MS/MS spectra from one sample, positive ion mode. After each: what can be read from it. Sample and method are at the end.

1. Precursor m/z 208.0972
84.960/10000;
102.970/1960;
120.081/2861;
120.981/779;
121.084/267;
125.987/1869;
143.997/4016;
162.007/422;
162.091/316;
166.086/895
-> [M+H]+ of C11H13NO3: N-acetylphenylalanine, CC(=O)NC(Cc1ccccc1)C(=O)O. Some main peaks are unassigned, so the spectrum may be mixed. Observed at 136 s.

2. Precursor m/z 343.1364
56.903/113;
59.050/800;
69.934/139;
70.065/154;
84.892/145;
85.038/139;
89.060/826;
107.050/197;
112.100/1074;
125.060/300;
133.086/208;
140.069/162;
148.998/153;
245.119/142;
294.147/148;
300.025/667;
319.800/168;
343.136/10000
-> By mass alone: 125.060 C7H9O2+, 89.060 C4H9O2+, 59.050 C3H7O+. Often a marker: 89.060 (polyethylene glycol unit); isomers are possible. Formula: undetermined. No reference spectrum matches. Observed at 139 s.

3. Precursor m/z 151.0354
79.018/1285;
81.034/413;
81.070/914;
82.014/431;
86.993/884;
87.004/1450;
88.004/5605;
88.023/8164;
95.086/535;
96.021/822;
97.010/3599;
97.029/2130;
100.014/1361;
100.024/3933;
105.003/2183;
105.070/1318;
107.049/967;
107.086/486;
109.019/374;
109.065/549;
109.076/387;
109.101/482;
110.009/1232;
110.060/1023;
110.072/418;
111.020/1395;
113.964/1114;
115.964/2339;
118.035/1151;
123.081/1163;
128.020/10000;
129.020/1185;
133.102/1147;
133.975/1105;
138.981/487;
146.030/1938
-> By mass alone: 97.029 C5H5O2+. Formula: undetermined. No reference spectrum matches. Observed at 141 s.

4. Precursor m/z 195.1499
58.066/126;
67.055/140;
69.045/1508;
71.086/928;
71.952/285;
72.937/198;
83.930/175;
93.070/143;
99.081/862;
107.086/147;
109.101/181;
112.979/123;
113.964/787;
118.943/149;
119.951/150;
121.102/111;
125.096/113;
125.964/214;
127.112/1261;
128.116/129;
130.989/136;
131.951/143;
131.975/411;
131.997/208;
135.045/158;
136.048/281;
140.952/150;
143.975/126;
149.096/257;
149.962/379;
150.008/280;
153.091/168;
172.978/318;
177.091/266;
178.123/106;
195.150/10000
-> Ion formula probably C11H19N2O+. Confidence 0.87. Observed at 143 s.

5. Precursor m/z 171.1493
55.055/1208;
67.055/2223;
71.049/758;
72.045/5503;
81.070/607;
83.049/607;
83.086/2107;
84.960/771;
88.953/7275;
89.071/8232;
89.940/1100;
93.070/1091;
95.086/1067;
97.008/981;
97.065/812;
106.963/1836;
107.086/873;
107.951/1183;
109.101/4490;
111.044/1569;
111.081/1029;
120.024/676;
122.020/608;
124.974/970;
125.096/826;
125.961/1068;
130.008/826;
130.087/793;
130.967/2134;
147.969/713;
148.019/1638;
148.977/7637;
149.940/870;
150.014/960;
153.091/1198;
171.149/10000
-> The ion is C9H19N2O+. Observed at 137 s.

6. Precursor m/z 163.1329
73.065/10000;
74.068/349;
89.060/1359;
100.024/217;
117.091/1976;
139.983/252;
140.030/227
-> Mass differences fit C2H6O to 117.091. Likely Diethylene glycol diethyl ether, CCOCCOCCOCC (C8H18O3, [M+H]+). Confidence 0.79. Observed at 136 s.
Chance of each structure for C8H18O3 [M+H]+: Diethylene glycol diethyl ether, CCOCCOCCOCC: 0.79; not listed: 0.21

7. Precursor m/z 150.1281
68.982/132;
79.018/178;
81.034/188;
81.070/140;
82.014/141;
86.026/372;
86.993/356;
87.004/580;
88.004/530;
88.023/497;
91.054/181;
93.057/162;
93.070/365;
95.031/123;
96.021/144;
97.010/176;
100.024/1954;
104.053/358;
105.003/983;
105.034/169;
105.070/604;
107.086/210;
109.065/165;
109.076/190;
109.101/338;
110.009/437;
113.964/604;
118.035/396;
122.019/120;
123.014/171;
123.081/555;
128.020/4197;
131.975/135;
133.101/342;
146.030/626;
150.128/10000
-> Mass differences fit C2H7N to 105.070. Ion formula probably C10H16N+. Observed at 143 s.

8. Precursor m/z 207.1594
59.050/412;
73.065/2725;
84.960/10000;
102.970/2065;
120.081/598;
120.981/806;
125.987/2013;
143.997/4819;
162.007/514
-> C10H23O4+; most likely C10H22O4 as [M+H]+. No structure assigned. Some main peaks are unassigned, so the spectrum may be mixed. Observed at 139 s.

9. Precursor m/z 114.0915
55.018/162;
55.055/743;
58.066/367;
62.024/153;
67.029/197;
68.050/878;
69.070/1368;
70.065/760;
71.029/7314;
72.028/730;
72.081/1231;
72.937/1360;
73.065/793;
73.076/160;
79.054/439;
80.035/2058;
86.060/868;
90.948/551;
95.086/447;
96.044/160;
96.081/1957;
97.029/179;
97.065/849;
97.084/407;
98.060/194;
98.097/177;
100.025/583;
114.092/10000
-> Mass differences fit H2O to 96.081, C2H2O to 72.081, CH3NO to 69.070, C2H6O to 68.050. C6H12NO+; most likely C6H11NO as [M+H]+. No structure assigned. Observed at 141 s.

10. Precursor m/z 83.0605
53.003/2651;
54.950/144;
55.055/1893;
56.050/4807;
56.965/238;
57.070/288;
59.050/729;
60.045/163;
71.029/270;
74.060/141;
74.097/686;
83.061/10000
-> Mass differences fit HCN to 56.050. C4H7N2+; most likely C4H6N2 as [M+H]+. No structure assigned. Observed at 141 s.

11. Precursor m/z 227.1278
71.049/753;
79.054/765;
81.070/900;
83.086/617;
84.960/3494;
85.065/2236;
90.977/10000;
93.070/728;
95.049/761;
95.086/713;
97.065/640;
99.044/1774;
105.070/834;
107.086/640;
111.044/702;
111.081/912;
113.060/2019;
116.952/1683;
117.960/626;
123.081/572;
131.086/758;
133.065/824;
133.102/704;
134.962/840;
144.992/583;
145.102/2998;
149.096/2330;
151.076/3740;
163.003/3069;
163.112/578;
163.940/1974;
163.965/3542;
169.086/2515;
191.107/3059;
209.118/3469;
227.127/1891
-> Mass differences fit H2O to 209.118, 2 H2O to 191.107. C12H19O4+; most likely C12H18O4 as [M+H]+. No structure assigned. Confidence 0.93. Observed at 132 s.
Chance of each structure for C12H18O4 [M+H]+: dodecane-2,5,8,11-tetrone, CC(=O)CCC(=O)CCC(=O)CCC(C)=O: 0.21; not listed: 0.79

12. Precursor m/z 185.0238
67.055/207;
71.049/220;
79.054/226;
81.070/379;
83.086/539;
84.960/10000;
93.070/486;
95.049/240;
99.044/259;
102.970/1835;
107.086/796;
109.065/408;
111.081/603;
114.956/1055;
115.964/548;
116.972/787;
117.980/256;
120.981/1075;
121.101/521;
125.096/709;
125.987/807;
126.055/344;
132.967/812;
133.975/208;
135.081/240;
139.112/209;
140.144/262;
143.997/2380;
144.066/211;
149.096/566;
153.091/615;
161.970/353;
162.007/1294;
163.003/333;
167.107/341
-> Reads as inorganic or metal-containing ion. This scan alone may not settle the call. Confidence 0.78. Observed at 135 s.

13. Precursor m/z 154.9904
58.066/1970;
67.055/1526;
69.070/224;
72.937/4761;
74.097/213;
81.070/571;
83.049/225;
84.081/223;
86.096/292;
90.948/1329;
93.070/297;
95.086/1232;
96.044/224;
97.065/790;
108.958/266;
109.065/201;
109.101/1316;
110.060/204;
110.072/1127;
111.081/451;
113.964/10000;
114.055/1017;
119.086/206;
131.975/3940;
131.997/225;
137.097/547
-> Probably not a sample metabolite as such: iron adduct ion, FeC4H7N2O+. Confidence 0.93. Observed at 133 s.

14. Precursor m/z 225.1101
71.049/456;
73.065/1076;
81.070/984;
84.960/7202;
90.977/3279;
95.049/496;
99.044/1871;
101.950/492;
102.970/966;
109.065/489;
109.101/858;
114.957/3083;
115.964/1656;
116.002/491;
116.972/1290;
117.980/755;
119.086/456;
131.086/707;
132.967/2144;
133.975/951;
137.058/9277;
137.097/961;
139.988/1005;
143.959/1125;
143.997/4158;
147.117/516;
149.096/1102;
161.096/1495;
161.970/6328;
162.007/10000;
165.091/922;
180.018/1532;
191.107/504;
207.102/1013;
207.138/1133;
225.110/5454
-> Ion formula probably C10H18NaO4+. This spectrum alone may not be enough to confirm it. Some main peaks are unassigned, so the spectrum may be mixed. Observed at 137 s.

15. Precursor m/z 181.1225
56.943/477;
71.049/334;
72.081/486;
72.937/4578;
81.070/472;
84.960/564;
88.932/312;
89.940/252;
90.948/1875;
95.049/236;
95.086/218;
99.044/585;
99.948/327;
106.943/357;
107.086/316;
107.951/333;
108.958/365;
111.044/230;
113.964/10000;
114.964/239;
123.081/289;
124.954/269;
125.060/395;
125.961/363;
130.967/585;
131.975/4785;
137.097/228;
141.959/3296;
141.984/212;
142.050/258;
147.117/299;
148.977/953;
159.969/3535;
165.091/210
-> The ion is C11H17O2+. This scan alone may not settle the call. Some main peaks are unassigned, so the spectrum may be mixed. Observed at 141 s.

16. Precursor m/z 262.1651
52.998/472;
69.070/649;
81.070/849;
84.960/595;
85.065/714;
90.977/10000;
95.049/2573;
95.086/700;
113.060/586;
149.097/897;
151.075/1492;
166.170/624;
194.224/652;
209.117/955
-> Ion formula probably C12H24NO5+. This spectrum alone may not be enough to confirm it. Some main peaks are unassigned, so the spectrum may be mixed. Observed at 137 s.

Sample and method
Organism or sample type: Mus musculus
MS platform: Q Exactive
Sample: material: blood plasma; time: 10 weeks
Data set: 2018 Mouse intermittent hypoxia (IH) - Blood plasma
Tags: intermittent hypoxia, Blood plasma
